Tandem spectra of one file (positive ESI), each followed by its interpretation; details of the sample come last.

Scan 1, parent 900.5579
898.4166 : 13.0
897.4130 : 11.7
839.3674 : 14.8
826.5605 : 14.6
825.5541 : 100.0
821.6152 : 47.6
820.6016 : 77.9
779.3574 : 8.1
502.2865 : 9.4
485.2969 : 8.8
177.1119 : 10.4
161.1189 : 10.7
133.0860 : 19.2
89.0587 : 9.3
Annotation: Precursor loses SO3 to 820.6016. By mass alone: 133.0860 C6H13O3+, 89.0587 C4H9O2+. Retention time: 342 s.

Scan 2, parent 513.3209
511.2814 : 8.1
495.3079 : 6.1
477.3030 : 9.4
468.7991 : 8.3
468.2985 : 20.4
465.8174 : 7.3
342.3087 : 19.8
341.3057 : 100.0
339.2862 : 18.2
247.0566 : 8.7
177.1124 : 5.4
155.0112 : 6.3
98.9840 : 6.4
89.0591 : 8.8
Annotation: Precursor loses CH3NO to 468.2985. By mass alone: 89.0591 C4H9O2+. Retention time: 362 s.

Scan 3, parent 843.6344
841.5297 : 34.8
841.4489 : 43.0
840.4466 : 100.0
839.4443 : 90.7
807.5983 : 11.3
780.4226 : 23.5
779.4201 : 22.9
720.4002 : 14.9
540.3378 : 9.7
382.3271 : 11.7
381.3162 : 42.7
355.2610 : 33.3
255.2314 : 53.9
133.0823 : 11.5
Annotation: Not annotated. Retention time: 408 s.

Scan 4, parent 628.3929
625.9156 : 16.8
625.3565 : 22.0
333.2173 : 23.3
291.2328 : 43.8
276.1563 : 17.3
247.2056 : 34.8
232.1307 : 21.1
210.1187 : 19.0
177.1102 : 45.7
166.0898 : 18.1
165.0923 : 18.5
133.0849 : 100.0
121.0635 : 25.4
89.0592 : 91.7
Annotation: By mass alone: 89.0592 C4H9O2+. Retention time: 376 s.

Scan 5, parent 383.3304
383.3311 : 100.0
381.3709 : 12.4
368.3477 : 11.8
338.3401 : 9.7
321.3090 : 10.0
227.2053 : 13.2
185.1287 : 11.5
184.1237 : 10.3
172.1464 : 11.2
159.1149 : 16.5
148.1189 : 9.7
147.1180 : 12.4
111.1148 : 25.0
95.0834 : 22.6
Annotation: Ion formula probably C27H43O+. Another ion of the same compound would help confirm this. Retention time: 476 s.

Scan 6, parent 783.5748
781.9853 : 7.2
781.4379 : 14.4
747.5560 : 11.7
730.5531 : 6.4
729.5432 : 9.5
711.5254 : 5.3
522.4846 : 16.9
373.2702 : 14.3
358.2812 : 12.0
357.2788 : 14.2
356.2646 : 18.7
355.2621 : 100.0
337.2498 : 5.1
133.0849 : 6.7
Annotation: Ion formula probably C48H79O8+. This spectrum alone may not be enough to confirm it. Retention time: 408 s.
Ranked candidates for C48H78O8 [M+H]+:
  CC(CCC(=O)O)C1CCC2C3C(O)CC4CC(OC(=O)CCC(C)C5CCC6C7C(O)CC8CC(O)CCC8(C)C7CC(O)C56C)CCC4(C)C3CCC12C (19%)
  CC(CCC(=O)OC1CCC2(C)C(C1)CC(O)C1C2CC(O)C2(C)C(C(C)CCC(=O)O)CCC12)C1CCC2C3CCC4CC(O)CCC4(C)C3CC(O)C12C (5%)
  CC(CCC(=O)OC1CCC2(C)C(C1)CC(O)C1C2CC(O)C2(C)C(C(C)CCC(=O)O)CCC12)C1CCC2C3C(O)CC4CC(O)CCC4(C)C3CCC12C (3%)
  something else (73%)
Annotated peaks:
  m/z 355.2621 C24H35O2+
  m/z 357.2788 C24H37O2+
  m/z 729.5432 C48H73O5+ (3 H2O lost)
  m/z 747.5560 C48H75O6+ (2 H2O lost)

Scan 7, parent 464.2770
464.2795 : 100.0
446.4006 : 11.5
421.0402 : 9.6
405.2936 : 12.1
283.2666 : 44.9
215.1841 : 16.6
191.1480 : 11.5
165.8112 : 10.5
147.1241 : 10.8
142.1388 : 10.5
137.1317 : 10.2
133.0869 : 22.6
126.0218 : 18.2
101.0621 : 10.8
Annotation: By mass alone: 147.1241 C5H15N4O+, 137.1317 C10H17+. Retention time: 479 s.

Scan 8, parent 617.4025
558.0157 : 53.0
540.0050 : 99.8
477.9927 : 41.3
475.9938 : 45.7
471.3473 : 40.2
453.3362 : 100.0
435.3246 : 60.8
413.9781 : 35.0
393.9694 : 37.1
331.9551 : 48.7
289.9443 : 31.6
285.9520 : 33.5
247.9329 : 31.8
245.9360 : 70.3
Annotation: Ion formula probably C36H57O8+. Much of the strong signal is not assigned to this ion. Retention time: 330 s.

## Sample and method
Organism: Homo sapiens
Mass spectrometer: maXis
Study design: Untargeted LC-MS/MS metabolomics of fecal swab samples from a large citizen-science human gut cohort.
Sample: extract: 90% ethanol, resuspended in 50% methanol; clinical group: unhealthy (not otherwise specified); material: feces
Title: AmericanGut3K dataset
